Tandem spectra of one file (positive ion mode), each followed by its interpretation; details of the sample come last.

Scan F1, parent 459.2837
459.2806 / 100 (precursor) | 133.0870 / 49 (C6H13O3+ from *CCOCCOCCO) | 177.1111 / 30 (C8H17O4+ from *CCOCCOCCOCCO) | 89.0603 / 18 (C4H9O2+ from *CCOCCO) | 221.1407 / 14 (C10H21O5+ from *CCOCCOCCOCCOCCO) | 371.2310 / 6 (C16H35O9+ from *OCCOCCOCCOCCOCCOCCOCCOCCO) | 283.1676 / 6 | 415.2578 / 6 (C18H39O10+) |
87.0443 / 5 (C4H7O2+) | 179.1237 / 5 | 327.1938 / 5 | 265.1563 / 4 | 415.2298 / 4 | 309.1898 / 4 (C14H29O7+ from *CCOCCOCCOCCOCCOCCOCCO)
-> [M+H]+ of C20H42O11, probably decaethylene glycol, OCCOCCOCCOCCOCCOCCOCCOCCOCCOCCO. (p = 0.82). It comes off at 2.7 min.
Structure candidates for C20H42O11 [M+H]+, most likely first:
- 0.82 decaethylene glycol, OCCOCCOCCOCCOCCOCCOCCOCCOCCOCCO
- 0.18 none of these

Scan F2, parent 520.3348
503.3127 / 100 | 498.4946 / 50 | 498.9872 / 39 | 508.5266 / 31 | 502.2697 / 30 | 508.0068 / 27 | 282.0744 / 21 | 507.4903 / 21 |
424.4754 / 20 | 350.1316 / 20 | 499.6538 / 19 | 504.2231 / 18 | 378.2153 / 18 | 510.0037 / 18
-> Ion formula probably C22H50NO12+. This scan alone may not settle the call. Some main peaks are unassigned, so the spectrum may be mixed. It comes off at 2.8 min.

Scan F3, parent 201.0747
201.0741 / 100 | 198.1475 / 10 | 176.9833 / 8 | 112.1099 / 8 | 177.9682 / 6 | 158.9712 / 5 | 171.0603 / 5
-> Likely inorganic or metal-containing ion. This scan alone may not settle the call. (p = 0.76). It comes off at 2.8 min.

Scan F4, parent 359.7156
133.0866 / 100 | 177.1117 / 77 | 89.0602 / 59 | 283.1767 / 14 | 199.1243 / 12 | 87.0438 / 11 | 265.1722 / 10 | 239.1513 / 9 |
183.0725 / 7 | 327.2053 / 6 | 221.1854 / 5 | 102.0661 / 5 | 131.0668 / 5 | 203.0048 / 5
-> Fragments with one fitting formula: 89.0602 C4H9O2+, 87.0438 C4H7O2+. Commonly read as 89.0602 (polyethylene glycol unit), though other structures fit. It comes off at 3.1 min.

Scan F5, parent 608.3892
608.3853 / 100 (precursor) | 591.3558 / 32 (C26H55O14+) | 133.0862 / 16 (C6H13O3+) | 592.3658 / 14 | 177.1164 / 11 | 89.0631 / 4 | 593.3619 / 3 | 131.0724 / 3 |
354.2162 / 3 | 221.1423 / 3 | 332.9962 / 3 | 404.8025 / 3 | 485.3027 / 3 | 419.1320 / 2
-> Ion formula probably C26H58NO14+. (p = 0.75). It comes off at 3.0 min.

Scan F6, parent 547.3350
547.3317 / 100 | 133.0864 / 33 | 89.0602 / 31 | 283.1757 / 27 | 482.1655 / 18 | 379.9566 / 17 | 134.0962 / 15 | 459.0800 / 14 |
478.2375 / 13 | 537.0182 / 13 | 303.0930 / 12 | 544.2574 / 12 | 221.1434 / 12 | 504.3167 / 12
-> The ion is C24H51O13+. This scan alone may not settle the call. It comes off at 2.9 min.

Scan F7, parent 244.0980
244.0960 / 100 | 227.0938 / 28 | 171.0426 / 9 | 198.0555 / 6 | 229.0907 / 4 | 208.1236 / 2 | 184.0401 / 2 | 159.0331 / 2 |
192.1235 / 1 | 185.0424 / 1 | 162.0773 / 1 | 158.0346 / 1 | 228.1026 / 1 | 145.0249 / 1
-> Precursor loses C2H6O to 198.0555. Candidate ion formulas, none certain: C14H14NO3+ 0.91. If right, neutral C14H13NO3, [M+H]+. Under C14H14NO3+: fragment formulas: 198.0555 C12H8NO2+, 184.0401 C11H6NO2+, 171.0426 C11H7O2+. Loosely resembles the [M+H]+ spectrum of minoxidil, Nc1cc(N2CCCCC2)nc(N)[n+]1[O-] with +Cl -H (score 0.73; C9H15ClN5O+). It comes off at 3.0 min.

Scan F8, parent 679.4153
679.4111 / 100 (precursor) | 133.0864 / 33 (C6H13O3+) | 177.1122 / 18 (C8H17O4+) | 89.0609 / 9 (C4H9O2+) | 221.1394 / 5 (C10H21O5+) | 175.0979 / 5 (C8H15O4+) | 131.0695 / 5 (C6H11O3+) | 441.2727 / 4 (C20H41O10+) |
371.2269 / 4 (C16H35O9+) | 327.1992 / 4 | 309.1926 / 4 (C14H29O7+) | 353.2209 / 4 (C16H33O8+) | 265.1647 / 4 (C12H25O6+) | 591.3533 / 3 (C26H55O14+)
-> Tentatively HO-PEG15-OH, OCCOCCOCCOCCOCCOCCOCCOCCOCCOCCOCCOCCOCCOCCOCCO (C30H62O16, [M+H]+). (p = 0.67). It comes off at 3.1 min.
Structure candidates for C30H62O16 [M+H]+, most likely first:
- 0.67 HO-PEG15-OH, OCCOCCOCCOCCOCCOCCOCCOCCOCCOCCOCCOCCOCCOCCOCCO
- 0.33 none of these

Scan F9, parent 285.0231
285.0215 / 100 (precursor) | 156.0125 / 94 (C6H6NO2S+ from *S(=O)(=O)c1ccc(N)cc1) | 108.0436 / 30 (C6H6NO+) | 92.0499 / 10 (C6H6N+ from *c1ccc(N)cc1) | 157.0165 / 10 | 260.1016 / 7 | 191.0241 / 7 | 217.0736 / 6 (C10H9N4O2+) |
233.0752 / 6 | 266.0755 / 6 | 267.0024 / 5 | 283.1515 / 5 | 160.0978 / 5 | 170.1398 / 5
-> [M+H]+ of C10H9ClN4O2S, probably Sulfachloropyridazine, Nc1ccc(S(=O)(=O)Nc2ccc(Cl)nn2)cc1. (p = 0.87). It comes off at 2.7 min.
Structure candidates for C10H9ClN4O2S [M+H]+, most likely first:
- 0.87 Sulfachloropyridazine, Nc1ccc(S(=O)(=O)Nc2ccc(Cl)nn2)cc1
- 0.04 Sulfaclozine, Nc1ccc(S(=O)(=O)Nc2cncc(Cl)n2)cc1
- 0.09 none of these

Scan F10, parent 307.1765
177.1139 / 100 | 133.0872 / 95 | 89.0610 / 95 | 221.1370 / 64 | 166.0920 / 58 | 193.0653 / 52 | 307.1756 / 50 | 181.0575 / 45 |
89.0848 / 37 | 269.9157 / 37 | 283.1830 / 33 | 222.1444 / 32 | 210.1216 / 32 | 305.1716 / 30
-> Fragments with one fitting formula: 89.0610 C4H9O2+. Commonly read as 89.0610 (polyethylene glycol unit), though other structures fit. It comes off at 3.0 min.

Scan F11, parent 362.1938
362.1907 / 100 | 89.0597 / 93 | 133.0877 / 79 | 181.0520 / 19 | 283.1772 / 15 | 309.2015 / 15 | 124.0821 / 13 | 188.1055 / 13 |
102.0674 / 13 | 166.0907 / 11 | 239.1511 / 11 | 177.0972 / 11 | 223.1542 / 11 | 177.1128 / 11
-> Fragments with one fitting formula: 89.0597 C4H9O2+. Commonly read as 89.0597 (polyethylene glycol unit), though other structures fit. It comes off at 3.1 min.

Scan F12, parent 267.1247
249.1154 / 100 (C14H17O4+) | 159.0785 / 20 | 204.0724 / 15 | 190.0666 / 14 | 250.1109 / 11 | 187.0855 / 11 | 168.0752 / 11 | 189.0547 / 11 (C11H9O3+) |
248.9680 / 10 | 237.0857 / 10 | 203.0734 / 10 | 209.0416 / 10 | 237.1091 / 9 | 212.9251 / 8
-> Likely formula C14H18O5 ([M+H]+, ion C14H19O5+). This scan alone may not settle the call. (p = 0.73). It comes off at 2.9 min.

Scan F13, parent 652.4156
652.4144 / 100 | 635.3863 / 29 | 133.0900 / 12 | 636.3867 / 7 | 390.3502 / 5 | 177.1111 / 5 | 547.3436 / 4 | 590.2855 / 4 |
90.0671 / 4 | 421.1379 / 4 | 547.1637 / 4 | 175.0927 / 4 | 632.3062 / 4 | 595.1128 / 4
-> The ion is C28H62NO15+. This scan alone may not settle the call. It comes off at 3.1 min.

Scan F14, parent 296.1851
89.0600 / 100 | 133.0869 / 87 | 177.1131 / 44 | 221.1445 / 11 | 134.0925 / 10 | 155.0979 / 9 | 283.1808 / 9 | 80.0553 / 8 |
90.0656 / 8 | 178.1194 / 7 | 107.0860 / 7 (C8H11+) | 195.1196 / 7 | 111.0714 / 6 | 222.1396 / 6
-> Ion formula probably C16H26NO4+. This scan alone may not settle the call. (p = 0.78). It comes off at 3.0 min.

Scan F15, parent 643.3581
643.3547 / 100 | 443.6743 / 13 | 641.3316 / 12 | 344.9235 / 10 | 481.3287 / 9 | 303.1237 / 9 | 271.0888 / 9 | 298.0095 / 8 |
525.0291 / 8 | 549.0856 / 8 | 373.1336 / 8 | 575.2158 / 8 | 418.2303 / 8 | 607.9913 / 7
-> Ion formula probably C27H56NaO15+. Another ion of the same compound would help confirm this. It comes off at 2.9 min.

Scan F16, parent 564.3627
564.3594 / 100 | 547.3326 / 55 (C24H51O13+) | 133.0860 / 15 (C6H13O3+ from *CCOCCOCCO) | 177.1108 / 10 (C8H17O4+ from *CCOCCOCCOCCO) | 548.3384 / 9 | 89.0614 / 8 (C4H9O2+ from *CCOCCO) | 413.0896 / 7 | 339.9866 / 7 |
391.9203 / 6 | 189.1116 / 6 (C9H17O4+) | 444.8493 / 6 | 177.1296 / 6 (C12H17O+) | 238.8810 / 6 | 397.2486 / 6
-> [M+NH4]+ of C24H50O13, probably dodecaethylene glycol, OCCOCCOCCOCCOCCOCCOCCOCCOCCOCCOCCOCCO. This scan alone may not settle the call. (p = 0.89). It comes off at 2.9 min.
Structure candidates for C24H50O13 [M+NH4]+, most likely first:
- 0.89 dodecaethylene glycol, OCCOCCOCCOCCOCCOCCOCCOCCOCCOCCOCCOCCO
- 0.11 none of these

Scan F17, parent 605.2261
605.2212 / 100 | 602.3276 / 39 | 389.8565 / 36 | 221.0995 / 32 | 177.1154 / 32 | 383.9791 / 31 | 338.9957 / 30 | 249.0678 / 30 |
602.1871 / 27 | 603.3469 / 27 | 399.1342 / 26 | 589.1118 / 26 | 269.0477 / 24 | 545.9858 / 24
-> Ion formula probably C28H38NaO13+. This scan alone may not settle the call. Some main peaks are unassigned, so the spectrum may be mixed. It comes off at 2.8 min.

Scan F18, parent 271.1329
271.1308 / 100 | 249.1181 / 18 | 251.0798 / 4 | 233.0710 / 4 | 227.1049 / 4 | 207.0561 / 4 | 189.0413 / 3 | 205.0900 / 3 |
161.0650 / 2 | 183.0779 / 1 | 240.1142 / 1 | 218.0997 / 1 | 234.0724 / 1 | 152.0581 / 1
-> Probably not a sample metabolite as such: calcium adduct ion, CaC11H23N2O3+. (p = 0.57). It comes off at 2.8 min.

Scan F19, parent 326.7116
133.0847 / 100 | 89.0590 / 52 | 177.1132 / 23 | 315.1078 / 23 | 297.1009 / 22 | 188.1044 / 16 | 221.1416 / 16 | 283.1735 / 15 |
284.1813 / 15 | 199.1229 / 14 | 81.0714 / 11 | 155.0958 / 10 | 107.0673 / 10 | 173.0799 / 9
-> Fragments with one fitting formula: 89.0590 C4H9O2+, 81.0714 C6H9+. Commonly read as 89.0590 (polyethylene glycol unit), though other structures fit. It comes off at 3.0 min.

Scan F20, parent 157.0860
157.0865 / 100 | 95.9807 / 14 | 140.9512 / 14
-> Ion formula probably C8H13O3+. This scan alone may not settle the call. It comes off at 2.7 min.

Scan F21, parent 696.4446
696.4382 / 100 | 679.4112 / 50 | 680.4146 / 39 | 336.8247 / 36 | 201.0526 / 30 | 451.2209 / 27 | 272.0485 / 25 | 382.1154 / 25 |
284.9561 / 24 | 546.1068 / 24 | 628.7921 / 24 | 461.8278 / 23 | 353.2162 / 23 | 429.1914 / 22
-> Ion formula probably C30H66NO16+. This scan alone may not settle the call. It comes off at 3.1 min.

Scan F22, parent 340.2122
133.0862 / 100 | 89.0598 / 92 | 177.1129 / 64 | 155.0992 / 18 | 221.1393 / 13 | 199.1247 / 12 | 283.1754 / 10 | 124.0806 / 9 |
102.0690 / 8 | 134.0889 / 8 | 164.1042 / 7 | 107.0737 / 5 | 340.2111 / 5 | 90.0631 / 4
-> Fragments with one fitting formula: 89.0598 C4H9O2+. Commonly read as 89.0598 (polyethylene glycol unit), though other structures fit. Candidate ion formulas, none certain: C18H30NO5+ 0.52. It comes off at 3.1 min.

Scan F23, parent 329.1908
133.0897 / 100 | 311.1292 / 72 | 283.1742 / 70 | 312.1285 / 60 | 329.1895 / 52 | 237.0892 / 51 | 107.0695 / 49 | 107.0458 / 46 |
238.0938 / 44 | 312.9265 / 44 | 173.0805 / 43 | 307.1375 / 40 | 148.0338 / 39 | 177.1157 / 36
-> Fragments with one fitting formula: 107.0695 C4H11O3+. It comes off at 3.1 min.

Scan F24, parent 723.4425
723.4368 / 100 (precursor) | 133.0856 / 35 (C6H13O3+ from *CCOCCOCCO) | 177.1122 / 23 (C8H17O4+ from *CCOCCOCCOCCO) | 309.1894 / 9 (C14H29O7+ from *CCOCCOCCOCCOCCOCCOCCO) | 283.1750 / 9 (C12H27O7+ from *OCCOCCOCCOCCOCCOCCO) | 89.0584 / 8 (C4H9O2+ from *CCOCCO) | 221.1411 / 8 (C10H21O5+ from *CCOCCOCCOCCOCCO) | 353.2126 / 8 (C23H29O3+) |
131.0693 / 6 (C6H11O3+) | 87.0414 / 4 | 219.1215 / 4 (C10H19O5+) | 679.4069 / 4 (C30H63O16+) | 134.0896 / 4 | 397.2380 / 4 (C25H33O4+)
-> [M+H]+ of C32H66O17, probably HO-PEG16-OH, OCCOCCOCCOCCOCCOCCOCCOCCOCCOCCOCCOCCOCCOCCOCCOCCO. (p = 0.83). It comes off at 3.2 min.
Structure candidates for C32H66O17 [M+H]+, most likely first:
- 0.83 HO-PEG16-OH, OCCOCCOCCOCCOCCOCCOCCOCCOCCOCCOCCOCCOCCOCCOCCOCCO
- 0.17 none of these

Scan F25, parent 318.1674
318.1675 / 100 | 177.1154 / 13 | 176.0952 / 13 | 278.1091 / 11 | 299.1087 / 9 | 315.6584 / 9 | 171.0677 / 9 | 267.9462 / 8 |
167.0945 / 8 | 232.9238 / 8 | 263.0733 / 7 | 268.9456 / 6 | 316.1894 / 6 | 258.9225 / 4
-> Ion formula probably C16H25NNaO4+. Another ion of the same compound would help confirm this. It comes off at 3.0 min.

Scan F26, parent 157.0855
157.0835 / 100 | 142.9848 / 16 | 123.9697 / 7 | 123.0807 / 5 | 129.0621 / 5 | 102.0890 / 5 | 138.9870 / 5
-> Likely inorganic or metal-containing ion. This scan alone may not settle the call. (p = 0.70). It comes off at 3.1 min.

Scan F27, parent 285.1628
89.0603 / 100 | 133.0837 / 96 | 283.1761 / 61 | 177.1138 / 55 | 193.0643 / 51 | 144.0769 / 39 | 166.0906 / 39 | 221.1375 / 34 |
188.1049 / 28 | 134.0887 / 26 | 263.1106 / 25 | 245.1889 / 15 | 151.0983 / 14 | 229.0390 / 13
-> Ion formula probably C17H21N2O2+. This scan alone may not settle the call. It comes off at 2.9 min.

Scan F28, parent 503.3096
503.3086 / 100 (precursor) | 177.1122 / 37 (C8H17O4+ from *CCOCCOCCOCCO) | 89.0609 / 35 (C4H9O2+ from *CCOCCO) | 133.0864 / 23 (C6H13O3+ from *CCOCCOCCO) | 459.2838 / 17 (C20H43O11+) | 353.2166 / 10 (C16H33O8+ from *CCOCCOCCOCCOCCOCCOCCOCCO) | 221.1421 / 9 | 265.1642 / 9 (C12H25O6+ from *CCOCCOCCOCCOCCOCCO) |
415.2474 / 7 | 283.1776 / 7 (C12H27O7+ from *OCCOCCOCCOCCOCCOCCO) | 178.1154 / 5 | 457.7831 / 4 | 327.2105 / 4 | 309.1905 / 4 (C14H29O7+ from *CCOCCOCCOCCOCCOCCOCCO)
-> [M+H]+ of C22H46O12, probably undecaethylene glycol, OCCOCCOCCOCCOCCOCCOCCOCCOCCOCCOCCO. (p = 0.83). It comes off at 2.8 min.
Structure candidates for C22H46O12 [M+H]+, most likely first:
- 0.83 undecaethylene glycol, OCCOCCOCCOCCOCCOCCOCCOCCOCCOCCOCCO
- 0.17 none of these

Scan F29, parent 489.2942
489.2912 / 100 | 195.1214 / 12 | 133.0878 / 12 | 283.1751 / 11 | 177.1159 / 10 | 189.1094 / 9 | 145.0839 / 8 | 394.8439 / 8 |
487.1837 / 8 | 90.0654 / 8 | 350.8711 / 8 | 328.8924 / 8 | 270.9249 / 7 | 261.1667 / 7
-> Ion formula probably C21H45O12+. This scan alone may not settle the call. It comes off at 2.6 min.

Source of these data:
Organism or sample type: Homo sapiens
MS platform: maXis
Extract: ethanol-water 1:1
Clinical group: healthy
Material: facial skin swab
Method: C18 reverse phase, ESI positive, maXis
Project: Shiseido skin samples
